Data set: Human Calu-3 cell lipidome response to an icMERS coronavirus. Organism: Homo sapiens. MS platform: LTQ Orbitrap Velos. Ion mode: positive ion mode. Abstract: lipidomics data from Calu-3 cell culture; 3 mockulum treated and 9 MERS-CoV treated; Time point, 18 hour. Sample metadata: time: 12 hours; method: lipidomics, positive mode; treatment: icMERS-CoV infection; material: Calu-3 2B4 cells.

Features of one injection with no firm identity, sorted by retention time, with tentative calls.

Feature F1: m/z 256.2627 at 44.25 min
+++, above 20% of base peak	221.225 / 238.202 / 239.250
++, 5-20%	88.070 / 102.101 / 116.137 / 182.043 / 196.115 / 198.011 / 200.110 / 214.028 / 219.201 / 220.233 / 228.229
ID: Best ion formula, uncertain: C16H34NO+. Much of the strong signal is not assigned to this ion.

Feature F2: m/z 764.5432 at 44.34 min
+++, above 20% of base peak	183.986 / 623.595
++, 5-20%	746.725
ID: Best ion formula, uncertain: C40H79NO10P+. This ion alone may not settle the call.

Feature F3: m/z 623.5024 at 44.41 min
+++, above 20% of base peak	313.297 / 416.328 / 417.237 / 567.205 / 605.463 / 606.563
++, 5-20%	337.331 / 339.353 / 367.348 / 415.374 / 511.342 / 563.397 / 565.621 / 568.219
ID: Best ion formula, uncertain: C41H67O4+. A better scan would help confirm this. Much of the strong signal is not assigned to this ion.

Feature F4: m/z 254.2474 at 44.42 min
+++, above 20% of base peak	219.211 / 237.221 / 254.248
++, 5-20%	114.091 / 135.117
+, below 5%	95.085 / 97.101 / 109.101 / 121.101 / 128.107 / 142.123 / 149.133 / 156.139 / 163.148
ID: Tentatively the lipid FA 16:1 amide (C16H31NO, [M+H]+). Estimated probability 0.53.
Peaks:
- 95.085 C7H11+
- 97.101 C7H13+
- 109.101 C8H13+
- 114.091 C6H12NO+
- 121.101 C9H13+
- 128.107 C7H14NO+
- 135.117 C10H15+
- 142.123 C8H16NO+
- 156.139 C9H18NO+ (C7H14 lost)
- 219.211 C16H27+ (H2O + NH3 lost)
- 237.221 C16H29O+ (NH3 lost)
- 254.248 C16H32NO+ (precursor)

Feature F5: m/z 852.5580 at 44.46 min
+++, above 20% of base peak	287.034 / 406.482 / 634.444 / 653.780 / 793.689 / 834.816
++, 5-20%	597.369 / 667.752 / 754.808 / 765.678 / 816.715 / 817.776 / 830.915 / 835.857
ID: Best ion formula, uncertain: C43H83NO13P+. This ion alone may not settle the call. Much of the strong signal is not assigned to this ion.

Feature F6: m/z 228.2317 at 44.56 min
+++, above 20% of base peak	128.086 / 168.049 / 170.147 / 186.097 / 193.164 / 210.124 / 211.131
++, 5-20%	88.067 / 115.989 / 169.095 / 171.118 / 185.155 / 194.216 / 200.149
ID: Best ion formula, uncertain: C14H30NO+. Much of the strong signal is not assigned to this ion.

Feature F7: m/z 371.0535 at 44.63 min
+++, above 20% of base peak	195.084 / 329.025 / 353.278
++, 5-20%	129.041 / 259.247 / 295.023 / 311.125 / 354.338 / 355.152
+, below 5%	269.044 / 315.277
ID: Reads as metal adduct ion. A better scan would help confirm this. Estimated probability 0.76.

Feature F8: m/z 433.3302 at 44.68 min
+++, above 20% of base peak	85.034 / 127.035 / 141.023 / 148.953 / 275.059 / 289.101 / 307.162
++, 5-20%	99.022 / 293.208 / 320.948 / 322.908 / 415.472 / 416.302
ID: Best ion formula, uncertain: C27H45O4+. A better scan would help confirm this. Much of the strong signal is not assigned to this ion.

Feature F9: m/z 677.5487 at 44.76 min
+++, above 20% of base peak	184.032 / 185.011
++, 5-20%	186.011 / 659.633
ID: Reads as inorganic or metal-containing ion. A better scan would help confirm this. Estimated probability 0.78.

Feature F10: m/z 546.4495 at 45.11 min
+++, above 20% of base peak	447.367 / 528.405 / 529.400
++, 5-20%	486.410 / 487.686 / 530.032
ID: Best ion formula, uncertain: C34H60NO4+. A better scan would help confirm this.

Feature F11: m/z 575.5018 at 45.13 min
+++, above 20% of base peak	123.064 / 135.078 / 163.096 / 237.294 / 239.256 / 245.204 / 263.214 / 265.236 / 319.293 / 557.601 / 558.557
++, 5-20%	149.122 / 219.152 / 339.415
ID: The ion is C37H67O4+. A better scan would help confirm this.

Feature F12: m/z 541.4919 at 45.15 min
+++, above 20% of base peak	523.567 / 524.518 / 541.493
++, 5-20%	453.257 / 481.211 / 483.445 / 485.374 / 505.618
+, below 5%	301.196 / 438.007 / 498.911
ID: Best ion formula, uncertain: C32H65N2O4+. A better scan would help confirm this. Much of the strong signal is not assigned to this ion.

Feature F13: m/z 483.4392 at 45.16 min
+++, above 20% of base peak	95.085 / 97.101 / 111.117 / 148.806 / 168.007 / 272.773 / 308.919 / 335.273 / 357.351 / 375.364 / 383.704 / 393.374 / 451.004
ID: The ion is C30H59O4+.

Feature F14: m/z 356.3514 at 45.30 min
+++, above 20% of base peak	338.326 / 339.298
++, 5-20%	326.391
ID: Best ion formula, uncertain: C22H46NO2+. Much of the strong signal is not assigned to this ion.

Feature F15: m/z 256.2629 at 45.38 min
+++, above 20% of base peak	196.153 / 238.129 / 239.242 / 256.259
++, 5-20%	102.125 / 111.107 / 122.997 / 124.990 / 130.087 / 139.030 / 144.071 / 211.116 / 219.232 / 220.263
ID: Best ion formula, uncertain: C16H34NO+. Much of the strong signal is not assigned to this ion.

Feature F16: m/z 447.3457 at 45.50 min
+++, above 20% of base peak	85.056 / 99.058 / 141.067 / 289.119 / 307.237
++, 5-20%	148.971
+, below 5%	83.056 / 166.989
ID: Best ion formula, uncertain: C28H47O4+. A better scan would help confirm this. Much of the strong signal is not assigned to this ion.

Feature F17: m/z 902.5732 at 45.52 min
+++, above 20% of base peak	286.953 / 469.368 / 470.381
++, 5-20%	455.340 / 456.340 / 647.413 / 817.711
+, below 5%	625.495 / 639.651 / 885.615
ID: The ion is C47H85NO13P+. This ion alone may not settle the call. Much of the strong signal is not assigned to this ion.

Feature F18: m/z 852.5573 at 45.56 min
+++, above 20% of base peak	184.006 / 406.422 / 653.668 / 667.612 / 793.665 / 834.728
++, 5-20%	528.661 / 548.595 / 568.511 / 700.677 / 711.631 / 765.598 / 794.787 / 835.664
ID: Best ion formula, uncertain: C43H83NO13P+. Much of the strong signal is not assigned to this ion.

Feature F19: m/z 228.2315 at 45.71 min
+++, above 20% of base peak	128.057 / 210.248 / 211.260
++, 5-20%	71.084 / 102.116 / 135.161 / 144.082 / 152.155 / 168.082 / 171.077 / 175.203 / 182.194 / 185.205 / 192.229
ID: Best ion formula, uncertain: C14H30NO+. Much of the strong signal is not assigned to this ion.

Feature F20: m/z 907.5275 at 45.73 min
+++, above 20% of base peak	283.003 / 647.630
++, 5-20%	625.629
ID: The ion is C47H81NaO13P+. A better scan would help confirm this. Much of the strong signal is not assigned to this ion.

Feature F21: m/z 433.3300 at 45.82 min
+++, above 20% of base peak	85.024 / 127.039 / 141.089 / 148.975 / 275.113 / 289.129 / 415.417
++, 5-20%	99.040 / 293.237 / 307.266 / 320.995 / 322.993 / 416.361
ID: Best ion formula, uncertain: C27H45O4+. The call may need more than this one scan. Much of the strong signal is not assigned to this ion.

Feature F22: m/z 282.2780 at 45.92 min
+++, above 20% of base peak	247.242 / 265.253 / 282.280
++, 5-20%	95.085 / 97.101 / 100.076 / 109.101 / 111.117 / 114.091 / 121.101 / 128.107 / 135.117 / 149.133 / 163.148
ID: Tentatively the lipid FA 18:1 amide (C18H35NO, [M+H]+). Estimated probability 0.61.
Peaks:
- 95.085 C7H11+
- 97.101 C7H13+
- 100.076 C5H10NO+
- 109.101 C8H13+
- 111.117 C8H15+
- 114.091 C6H12NO+
- 121.101 C9H13+
- 128.107 C7H14NO+
- 135.117 C10H15+
- 149.133 C11H17+
- 247.242 C18H31+ (H2O + NH3 lost)
- 265.253 C18H33O+ (NH3 lost)
- 282.280 C18H36NO+ (precursor)

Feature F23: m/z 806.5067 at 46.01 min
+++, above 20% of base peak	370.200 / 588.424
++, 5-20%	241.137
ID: C48H69N3NaO6+; most likely C48H69N3O6 as [M+Na]+. No structure assigned. Likely class: Benzene and substituted derivatives. A better scan would help confirm this. Estimated probability 0.75.
Peaks:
- 370.200 C20H29NNaO4+
Possible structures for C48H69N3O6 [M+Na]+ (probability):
- Irganox 3114, CC(C)(C)c1cc(Cn2c(=O)n(Cc3cc(C(C)(C)C)c(O)c(C(C)(C)C)c3)c(=O)n(Cc3cc(C(C)(C)C)c(O)c(C(C)(C)C)c3)c2=O)cc(C(C)(C)C)c1O 0.30
- something else 0.70

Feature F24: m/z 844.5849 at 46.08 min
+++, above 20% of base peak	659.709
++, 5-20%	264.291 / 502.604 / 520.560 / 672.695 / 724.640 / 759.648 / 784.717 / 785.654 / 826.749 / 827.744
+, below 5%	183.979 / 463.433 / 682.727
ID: Best ion formula, uncertain: C49H83NO8P+. A better scan would help confirm this. Much of the strong signal is not assigned to this ion.

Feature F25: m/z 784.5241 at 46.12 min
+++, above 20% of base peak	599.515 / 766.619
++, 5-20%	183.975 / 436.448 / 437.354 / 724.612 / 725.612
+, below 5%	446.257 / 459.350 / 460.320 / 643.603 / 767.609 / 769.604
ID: Best ion formula, uncertain: C48H70N3O6+. This ion alone may not settle the call. Much of the strong signal is not assigned to this ion.

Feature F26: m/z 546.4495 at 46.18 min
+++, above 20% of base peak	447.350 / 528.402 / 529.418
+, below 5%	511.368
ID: Best ion formula, uncertain: C34H60NO4+. A better scan would help confirm this.

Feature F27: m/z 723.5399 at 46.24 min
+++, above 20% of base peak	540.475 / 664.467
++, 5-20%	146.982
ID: Tentatively the lipid SM 34:2;O2 (C39H77N2O6P, [M+Na]+). Estimated probability 0.54.
Peaks:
- 146.982 C2H5NaO4P+
- 540.475 C34H63NNaO2+
- 664.467 C36H68NNaO6P+ (C3H9N lost)

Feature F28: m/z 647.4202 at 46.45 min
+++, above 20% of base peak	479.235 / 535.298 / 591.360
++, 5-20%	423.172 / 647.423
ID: Formula candidates: C30H63O14+, score 0.63. The first would be C30H62O14 as [M+H]+. If C30H63O14+: peaks explained: 591.360 C26H55O14+, 535.298 C22H47O14+, 479.235 C18H39O14+, 423.172 C14H31O14+. Mass differences fit C4H8 to 591.360.

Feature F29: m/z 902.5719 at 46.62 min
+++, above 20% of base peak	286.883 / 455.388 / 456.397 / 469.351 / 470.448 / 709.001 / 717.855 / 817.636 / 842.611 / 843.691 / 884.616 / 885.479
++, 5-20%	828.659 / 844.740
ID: Best ion formula, uncertain: C47H85NO13P+.
